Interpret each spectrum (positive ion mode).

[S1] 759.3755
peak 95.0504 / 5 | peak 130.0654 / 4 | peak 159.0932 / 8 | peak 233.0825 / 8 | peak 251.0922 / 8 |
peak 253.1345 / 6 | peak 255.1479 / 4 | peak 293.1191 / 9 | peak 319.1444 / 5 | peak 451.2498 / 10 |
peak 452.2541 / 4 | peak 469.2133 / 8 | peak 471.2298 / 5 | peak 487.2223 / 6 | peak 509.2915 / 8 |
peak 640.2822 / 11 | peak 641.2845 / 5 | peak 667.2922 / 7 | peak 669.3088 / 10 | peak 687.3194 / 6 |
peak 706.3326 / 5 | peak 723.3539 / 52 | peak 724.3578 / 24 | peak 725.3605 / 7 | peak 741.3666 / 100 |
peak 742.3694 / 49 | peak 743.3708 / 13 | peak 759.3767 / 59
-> Precursor loses H2O to 741.3666, 2 H2O to 723.3539. Formula: undetermined. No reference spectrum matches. Elutes at 4.7 min.

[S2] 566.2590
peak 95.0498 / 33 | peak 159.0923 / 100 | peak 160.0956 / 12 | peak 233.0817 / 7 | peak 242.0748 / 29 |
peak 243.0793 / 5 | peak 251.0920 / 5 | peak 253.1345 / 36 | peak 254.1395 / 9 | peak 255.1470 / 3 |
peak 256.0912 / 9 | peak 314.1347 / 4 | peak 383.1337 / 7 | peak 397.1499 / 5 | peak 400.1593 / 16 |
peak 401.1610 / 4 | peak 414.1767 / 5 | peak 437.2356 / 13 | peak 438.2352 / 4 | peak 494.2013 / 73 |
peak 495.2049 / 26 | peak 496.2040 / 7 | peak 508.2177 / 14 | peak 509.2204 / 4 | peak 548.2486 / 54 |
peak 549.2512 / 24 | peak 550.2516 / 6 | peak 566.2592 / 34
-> Precursor loses H2O to 548.2486. Low-mass fragments fit 159.0923 C10H11N2+, 95.0498 C6H7O+. Commonly read as 159.0923 (tryptophan immonium), though other structures fit. Formula: undetermined. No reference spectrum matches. Elutes at 4.8 min.

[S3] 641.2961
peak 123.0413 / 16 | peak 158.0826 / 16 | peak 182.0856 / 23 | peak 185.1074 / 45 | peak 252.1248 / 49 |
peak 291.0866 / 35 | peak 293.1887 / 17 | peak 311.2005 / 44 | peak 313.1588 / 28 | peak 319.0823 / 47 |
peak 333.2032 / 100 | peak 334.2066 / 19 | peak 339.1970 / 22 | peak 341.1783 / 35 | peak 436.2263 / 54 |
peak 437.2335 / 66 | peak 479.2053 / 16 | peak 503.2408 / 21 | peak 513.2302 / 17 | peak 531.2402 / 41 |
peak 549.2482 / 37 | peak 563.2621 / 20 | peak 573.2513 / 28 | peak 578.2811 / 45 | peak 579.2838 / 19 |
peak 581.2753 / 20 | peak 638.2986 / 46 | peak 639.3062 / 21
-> Precursor loses C2H4O2 to 581.2753. Formula: undetermined. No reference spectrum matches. Elutes at 4.9 min.

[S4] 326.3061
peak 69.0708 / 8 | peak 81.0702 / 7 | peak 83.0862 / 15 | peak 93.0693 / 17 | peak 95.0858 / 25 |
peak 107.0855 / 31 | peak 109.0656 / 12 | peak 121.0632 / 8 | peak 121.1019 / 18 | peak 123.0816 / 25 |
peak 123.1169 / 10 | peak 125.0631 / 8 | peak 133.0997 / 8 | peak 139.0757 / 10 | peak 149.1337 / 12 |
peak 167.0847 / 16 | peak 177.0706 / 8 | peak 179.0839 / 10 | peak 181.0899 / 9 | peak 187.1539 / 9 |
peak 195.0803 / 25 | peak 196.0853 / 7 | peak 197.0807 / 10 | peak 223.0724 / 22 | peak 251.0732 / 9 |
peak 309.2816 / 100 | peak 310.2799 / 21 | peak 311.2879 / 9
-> Composition C20H40NO2+; not identified further. Elutes at 5.0 min.

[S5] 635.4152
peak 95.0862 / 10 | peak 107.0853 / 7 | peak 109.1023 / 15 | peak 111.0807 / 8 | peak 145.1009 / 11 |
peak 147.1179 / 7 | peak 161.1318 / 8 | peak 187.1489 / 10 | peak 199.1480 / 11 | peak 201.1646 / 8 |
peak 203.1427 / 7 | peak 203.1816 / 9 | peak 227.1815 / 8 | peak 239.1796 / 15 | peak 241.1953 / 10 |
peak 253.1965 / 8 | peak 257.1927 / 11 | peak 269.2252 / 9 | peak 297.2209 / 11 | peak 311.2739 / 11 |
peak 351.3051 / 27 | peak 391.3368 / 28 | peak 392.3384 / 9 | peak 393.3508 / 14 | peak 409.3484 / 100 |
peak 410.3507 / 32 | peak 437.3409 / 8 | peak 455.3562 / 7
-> Low-mass fragments fit 111.0807 C7H11O+, 95.0862 C7H11+. Formula: undetermined. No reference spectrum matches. Elutes at 5.1 min.

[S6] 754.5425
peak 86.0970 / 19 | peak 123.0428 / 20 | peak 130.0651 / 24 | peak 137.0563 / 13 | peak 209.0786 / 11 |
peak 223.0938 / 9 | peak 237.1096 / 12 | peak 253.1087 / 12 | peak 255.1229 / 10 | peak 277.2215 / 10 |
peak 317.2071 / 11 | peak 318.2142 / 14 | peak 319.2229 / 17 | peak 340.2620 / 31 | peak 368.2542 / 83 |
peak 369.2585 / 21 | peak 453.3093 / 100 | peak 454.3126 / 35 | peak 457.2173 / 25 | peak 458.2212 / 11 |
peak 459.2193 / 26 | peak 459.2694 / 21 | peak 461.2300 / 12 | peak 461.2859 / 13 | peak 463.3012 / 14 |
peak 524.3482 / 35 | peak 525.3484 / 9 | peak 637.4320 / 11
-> Low-mass fragments fit 130.0651 C9H8N+, 86.0970 C5H12N+. Commonly read as 130.0651 (indole methylene), 86.0970 (leucine or isoleucine immonium), though other structures fit. Formula: undetermined. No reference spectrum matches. Elutes at 5.2 min.

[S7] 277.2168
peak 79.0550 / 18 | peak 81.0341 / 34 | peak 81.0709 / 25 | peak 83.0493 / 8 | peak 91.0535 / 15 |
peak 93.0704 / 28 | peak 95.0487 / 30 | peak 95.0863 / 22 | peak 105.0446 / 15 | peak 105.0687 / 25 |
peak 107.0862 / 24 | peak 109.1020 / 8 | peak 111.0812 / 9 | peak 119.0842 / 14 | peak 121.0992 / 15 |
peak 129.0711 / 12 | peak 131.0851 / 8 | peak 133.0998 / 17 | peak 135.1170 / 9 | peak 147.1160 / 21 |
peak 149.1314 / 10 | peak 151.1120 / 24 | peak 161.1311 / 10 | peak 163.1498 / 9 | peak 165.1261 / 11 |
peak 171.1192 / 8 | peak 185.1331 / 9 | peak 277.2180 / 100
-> Composition C18H29O2+; not identified further. A better scan would help confirm this. Confidence 0.98. Elutes at 5.2 min.
Peaks: 277.2180 = C18H29O2+ (precursor); 151.1120 = C10H15O+; 135.1170 = C10H15+; 131.0851 = C10H11+; 129.0711 = C10H9+; 111.0812 = C7H11O+; 109.1020 = C8H13+; 107.0862 = C8H11+; 95.0863 = C7H11+; 95.0487 = C6H7O+; 93.0704 = C7H9+; 91.0535 = C7H7+; 83.0493 = C5H7O+; 81.0709 = C6H9+; 81.0341 = C5H5O+; 79.0550 = C6H7+

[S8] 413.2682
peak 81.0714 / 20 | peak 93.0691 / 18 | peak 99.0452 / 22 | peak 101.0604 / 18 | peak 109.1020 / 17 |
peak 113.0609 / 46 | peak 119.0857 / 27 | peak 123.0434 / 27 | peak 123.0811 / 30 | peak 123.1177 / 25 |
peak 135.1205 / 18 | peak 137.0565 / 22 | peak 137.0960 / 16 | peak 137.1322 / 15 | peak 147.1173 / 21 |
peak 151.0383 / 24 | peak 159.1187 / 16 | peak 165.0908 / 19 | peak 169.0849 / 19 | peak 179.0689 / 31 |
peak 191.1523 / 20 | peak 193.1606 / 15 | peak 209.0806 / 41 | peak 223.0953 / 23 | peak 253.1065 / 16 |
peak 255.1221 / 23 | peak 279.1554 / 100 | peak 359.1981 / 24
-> Low-mass fragments fit 147.1173 C11H15+, 137.0960 C9H13O+, 123.1177 C9H15+, 123.0811 C8H11O+, 119.0857 C9H11+, 109.1020 C8H13+, 101.0604 C5H9O2+. Formula: undetermined. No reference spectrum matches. Elutes at 5.3 min.

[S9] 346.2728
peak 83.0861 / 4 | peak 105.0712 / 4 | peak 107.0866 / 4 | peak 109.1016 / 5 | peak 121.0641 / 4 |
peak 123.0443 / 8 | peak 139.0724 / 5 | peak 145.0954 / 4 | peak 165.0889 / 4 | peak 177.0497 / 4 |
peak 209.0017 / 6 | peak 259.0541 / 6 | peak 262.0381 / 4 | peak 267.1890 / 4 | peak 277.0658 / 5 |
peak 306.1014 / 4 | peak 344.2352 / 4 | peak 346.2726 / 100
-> Composition C20H37NNaO2+; not identified further. Another ion of the same compound would help confirm this. Elutes at 5.5 min.

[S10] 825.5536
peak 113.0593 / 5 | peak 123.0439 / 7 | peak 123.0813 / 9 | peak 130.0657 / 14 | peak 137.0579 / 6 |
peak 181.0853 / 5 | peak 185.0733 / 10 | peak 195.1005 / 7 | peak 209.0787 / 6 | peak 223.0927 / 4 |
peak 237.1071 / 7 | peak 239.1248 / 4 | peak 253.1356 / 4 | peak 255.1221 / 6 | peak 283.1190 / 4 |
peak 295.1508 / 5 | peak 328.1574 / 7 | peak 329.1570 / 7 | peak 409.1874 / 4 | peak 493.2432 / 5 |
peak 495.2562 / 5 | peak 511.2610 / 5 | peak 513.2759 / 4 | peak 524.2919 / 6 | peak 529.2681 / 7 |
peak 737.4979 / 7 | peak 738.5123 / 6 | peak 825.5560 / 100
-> Low-mass fragments fit 130.0657 C9H8N+, 123.0813 C8H11O+. Commonly read as 130.0657 (indole methylene), though other structures fit. Formula: undetermined. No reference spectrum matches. Elutes at 5.5 min.

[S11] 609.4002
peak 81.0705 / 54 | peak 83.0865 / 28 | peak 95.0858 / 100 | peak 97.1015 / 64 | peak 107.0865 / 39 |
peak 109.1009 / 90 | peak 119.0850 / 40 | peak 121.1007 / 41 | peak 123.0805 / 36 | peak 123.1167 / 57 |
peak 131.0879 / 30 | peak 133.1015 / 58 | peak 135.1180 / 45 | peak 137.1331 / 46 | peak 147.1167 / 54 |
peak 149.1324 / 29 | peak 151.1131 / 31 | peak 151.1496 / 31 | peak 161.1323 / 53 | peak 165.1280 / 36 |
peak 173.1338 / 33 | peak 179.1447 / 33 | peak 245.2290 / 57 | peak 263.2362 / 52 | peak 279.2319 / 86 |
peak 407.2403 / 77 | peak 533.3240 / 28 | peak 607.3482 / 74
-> Best ion formula, uncertain: C34H57O9+. A better scan would help confirm this. Confidence 0.83. Elutes at 6.0 min.
Peaks: 279.2319 = C18H31O2+; 173.1338 = C13H17+; 165.1280 = C11H17O+; 161.1323 = C12H17+; 151.1131 = C10H15O+; 149.1324 = C11H17+; 147.1167 = C11H15+; 137.1331 = C10H17+; 135.1180 = C10H15+; 133.1015 = C10H13+; 123.1167 = C9H15+; 123.0805 = C8H11O+; 121.1007 = C9H13+; 119.0850 = C9H11+; 109.1009 = C8H13+; 107.0865 = C8H11+; 97.1015 = C7H13+; 95.0858 = C7H11+; 83.0865 = C6H11+; 81.0705 = C6H9+

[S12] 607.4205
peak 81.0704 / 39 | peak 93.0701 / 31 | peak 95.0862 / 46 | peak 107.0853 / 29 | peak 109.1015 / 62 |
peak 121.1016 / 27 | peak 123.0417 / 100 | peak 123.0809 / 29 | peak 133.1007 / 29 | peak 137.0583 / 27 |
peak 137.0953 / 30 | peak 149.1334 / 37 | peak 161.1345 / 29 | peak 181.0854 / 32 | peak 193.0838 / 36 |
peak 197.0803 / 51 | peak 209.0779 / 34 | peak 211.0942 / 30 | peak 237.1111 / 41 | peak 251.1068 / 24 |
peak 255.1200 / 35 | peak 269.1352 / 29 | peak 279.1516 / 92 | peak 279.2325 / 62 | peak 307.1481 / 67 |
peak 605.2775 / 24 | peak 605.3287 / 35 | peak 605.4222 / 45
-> Best ion formula, uncertain: C35H59O8+. A better scan would help confirm this. Elutes at 6.0 min.

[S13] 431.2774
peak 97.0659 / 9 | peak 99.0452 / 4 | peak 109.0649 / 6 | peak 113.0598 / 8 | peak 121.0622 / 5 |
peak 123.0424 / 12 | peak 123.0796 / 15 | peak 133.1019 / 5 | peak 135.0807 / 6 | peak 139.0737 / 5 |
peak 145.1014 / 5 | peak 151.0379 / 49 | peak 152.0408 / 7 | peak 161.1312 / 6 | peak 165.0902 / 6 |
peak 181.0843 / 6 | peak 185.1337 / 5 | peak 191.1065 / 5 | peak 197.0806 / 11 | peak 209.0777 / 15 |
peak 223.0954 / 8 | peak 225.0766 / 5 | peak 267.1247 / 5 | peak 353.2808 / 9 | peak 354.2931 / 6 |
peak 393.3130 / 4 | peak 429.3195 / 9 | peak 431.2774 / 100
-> Low-mass fragments fit 145.1014 C11H13+, 135.0807 C9H11O+, 133.1019 C10H13+, 113.0598 C6H9O2+, 109.0649 C7H9O+. Formula: undetermined. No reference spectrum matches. Elutes at 6.0 min.

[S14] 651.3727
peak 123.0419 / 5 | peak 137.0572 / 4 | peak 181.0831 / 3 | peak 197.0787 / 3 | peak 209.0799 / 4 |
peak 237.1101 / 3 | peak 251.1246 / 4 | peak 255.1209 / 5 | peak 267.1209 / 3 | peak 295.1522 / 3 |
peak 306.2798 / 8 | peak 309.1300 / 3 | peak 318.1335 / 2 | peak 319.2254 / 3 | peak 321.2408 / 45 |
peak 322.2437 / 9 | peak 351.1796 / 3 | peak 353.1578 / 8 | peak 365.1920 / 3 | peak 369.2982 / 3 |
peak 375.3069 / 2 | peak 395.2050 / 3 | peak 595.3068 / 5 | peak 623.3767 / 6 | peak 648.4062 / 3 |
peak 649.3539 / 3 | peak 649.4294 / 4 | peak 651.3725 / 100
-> Precursor loses CO to 623.3767. Formula: undetermined. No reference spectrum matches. Elutes at 6.1 min.

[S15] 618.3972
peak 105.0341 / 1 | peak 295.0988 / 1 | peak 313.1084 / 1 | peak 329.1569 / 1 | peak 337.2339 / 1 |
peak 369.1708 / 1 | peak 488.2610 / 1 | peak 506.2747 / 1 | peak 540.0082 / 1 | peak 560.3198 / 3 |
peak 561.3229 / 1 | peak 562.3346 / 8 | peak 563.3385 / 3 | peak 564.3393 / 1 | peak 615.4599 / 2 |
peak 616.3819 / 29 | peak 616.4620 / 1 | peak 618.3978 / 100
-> Precursor loses C4H8 to 562.3346. Ranked ion formulas (unconfirmed): C30H56N3O10+ 0.27. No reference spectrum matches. Elutes at 6.4 min.

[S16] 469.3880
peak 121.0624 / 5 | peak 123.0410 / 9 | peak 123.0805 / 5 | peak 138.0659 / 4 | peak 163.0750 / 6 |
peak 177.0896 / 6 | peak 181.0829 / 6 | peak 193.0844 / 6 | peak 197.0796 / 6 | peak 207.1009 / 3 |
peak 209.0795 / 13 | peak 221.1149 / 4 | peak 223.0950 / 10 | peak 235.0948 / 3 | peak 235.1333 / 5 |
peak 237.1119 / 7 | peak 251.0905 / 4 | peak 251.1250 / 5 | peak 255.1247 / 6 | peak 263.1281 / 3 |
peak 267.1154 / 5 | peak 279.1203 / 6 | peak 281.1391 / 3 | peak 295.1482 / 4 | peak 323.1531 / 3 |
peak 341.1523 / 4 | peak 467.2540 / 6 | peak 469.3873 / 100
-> Low-mass fragments fit 123.0805 C8H11O+. Formula: undetermined. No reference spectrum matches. Elutes at 7.0 min.

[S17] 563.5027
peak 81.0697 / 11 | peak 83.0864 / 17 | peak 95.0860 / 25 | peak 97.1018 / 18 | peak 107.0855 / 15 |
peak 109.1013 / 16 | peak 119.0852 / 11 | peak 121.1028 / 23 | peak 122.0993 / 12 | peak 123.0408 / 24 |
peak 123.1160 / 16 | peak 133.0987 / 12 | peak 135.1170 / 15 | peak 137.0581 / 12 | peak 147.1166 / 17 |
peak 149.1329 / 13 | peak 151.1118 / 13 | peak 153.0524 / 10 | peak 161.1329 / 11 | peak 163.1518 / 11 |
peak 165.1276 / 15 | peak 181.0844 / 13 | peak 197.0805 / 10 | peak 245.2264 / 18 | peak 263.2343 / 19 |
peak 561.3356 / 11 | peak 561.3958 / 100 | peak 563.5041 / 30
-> Low-mass fragments fit 165.1276 C11H17O+, 161.1329 C12H17+, 151.1118 C10H15O+, 149.1329 C11H17+, 135.1170 C10H15+, 109.1013 C8H13+, 107.0855 C8H11+, 97.1018 C7H13+, 95.0860 C7H11+, 81.0697 C6H9+. Formula: undetermined. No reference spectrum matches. Elutes at 7.8 min.

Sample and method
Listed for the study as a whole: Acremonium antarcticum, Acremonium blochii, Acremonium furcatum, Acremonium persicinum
Mass spectrometer: impact HD
Preparation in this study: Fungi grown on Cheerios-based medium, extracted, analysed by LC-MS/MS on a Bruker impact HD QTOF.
Method: LC-MS/MS, Bruker impact HD
Medium: Cheerios-based medium
Dataset: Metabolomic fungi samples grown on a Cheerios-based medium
Tags: Metabolomic, fungi, Microbes, Cheerios
